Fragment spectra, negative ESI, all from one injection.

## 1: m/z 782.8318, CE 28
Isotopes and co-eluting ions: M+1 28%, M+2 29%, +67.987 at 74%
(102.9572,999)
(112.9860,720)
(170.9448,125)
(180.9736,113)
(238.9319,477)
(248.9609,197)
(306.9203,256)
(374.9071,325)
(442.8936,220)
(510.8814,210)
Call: Likely salt cluster ion: C11H11O22ClNa11-. tR 80 s.

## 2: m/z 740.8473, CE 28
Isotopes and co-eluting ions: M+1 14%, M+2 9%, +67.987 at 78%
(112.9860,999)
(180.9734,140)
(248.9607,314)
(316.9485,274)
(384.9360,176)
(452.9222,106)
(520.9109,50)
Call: Likely salt cluster ion: C11H11O22Na9K-. tR 82 s.

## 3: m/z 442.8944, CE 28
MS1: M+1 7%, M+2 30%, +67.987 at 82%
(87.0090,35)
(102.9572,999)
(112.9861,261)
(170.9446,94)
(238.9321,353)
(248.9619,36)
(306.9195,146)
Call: Reads as inorganic or metal-containing ion. tR 83 s.

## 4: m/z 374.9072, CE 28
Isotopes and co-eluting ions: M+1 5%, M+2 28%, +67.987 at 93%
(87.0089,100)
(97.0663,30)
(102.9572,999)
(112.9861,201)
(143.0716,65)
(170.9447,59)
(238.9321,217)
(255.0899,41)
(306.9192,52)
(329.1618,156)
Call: By mass alone: 143.0716 C7H11O3-, 87.0089 C3H3O3-. tR 83 s.

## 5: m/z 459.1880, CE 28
(57.0348,324) C3H5O-
(59.0141,362) C2H3O2-
(87.0088,999) C3H3O3-
(89.0247,233) C3H5O3-
(97.0661,342) C6H9O-
(99.0454,346) C5H7O2-
(112.9860,584)
(113.0613,270) C6H9O2-
(139.0767,279) C8H11O2-
(143.0717,343) C7H11O3-
Call: Ion formula probably C21H31O11-. The spectrum may be mixed. tR 88 s.

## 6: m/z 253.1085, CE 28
(57.0348,383) C3H5O- (loss of C10H12O4)
(59.0141,298) C2H3O2- (loss of C11H14O3)
(85.0293,261) C4H5O2- (loss of C9H12O3)
(97.0297,275) C5H5O2- (loss of C8H12O3)
(97.0662,304) C6H9O- (loss of C7H8O4)
(111.0453,265) C6H7O2- (loss of C7H10O3)
(151.0767,313) C9H11O2- (loss of C4H6O3)
(209.1548,442)
(235.0974,281) C13H15O4- (loss of H2O)
(253.1083,999) C13H17O5- (precursor)
Call: Ion formula probably C13H17O5-. The spectrum may be mixed. tR 17 s.

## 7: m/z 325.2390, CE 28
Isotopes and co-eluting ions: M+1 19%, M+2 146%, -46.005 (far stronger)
(87.0089,42) C3H3O3-
(120.9212,33)
(155.0896,35)
(273.7371,32)
(279.2335,999) C18H31O2- (loss of CH2O2)
(280.2375,68)
(300.9577,40)
(307.1914,107)
(309.2511,38)
(325.2396,65) C19H33O4- (precursor)
Call: Composition C19H33O4-; not identified further. A better scan would help confirm this. tR 17 s.

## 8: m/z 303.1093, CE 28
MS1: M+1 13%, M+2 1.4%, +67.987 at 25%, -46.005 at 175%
(57.0348,581) C3H5O-
(59.0142,512) C2H3O2-
(73.0289,361) C3H5O2-
(87.0089,712) C3H3O3-
(97.0662,269) C6H9O-
(137.0612,423) C8H9O2- (loss of C5H10O6)
(155.0720,378) C8H11O3- (loss of C5H8O5)
(195.1028,605) C11H15O3- (loss of C2H4O5)
(239.0929,997) C12H15O5- (loss of CH2O2 + H2O)
(257.1058,999)
Call: Composition C13H19O8-; not identified further. tR 89 s.

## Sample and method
Species: Mus musculus
Mass spectrometer: Thermo Q Exactive HF hybrid Orbitrap
Study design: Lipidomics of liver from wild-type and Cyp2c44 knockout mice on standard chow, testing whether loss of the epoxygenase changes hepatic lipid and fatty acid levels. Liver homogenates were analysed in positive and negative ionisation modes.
Material: liver
Medium: standard chow diet
Data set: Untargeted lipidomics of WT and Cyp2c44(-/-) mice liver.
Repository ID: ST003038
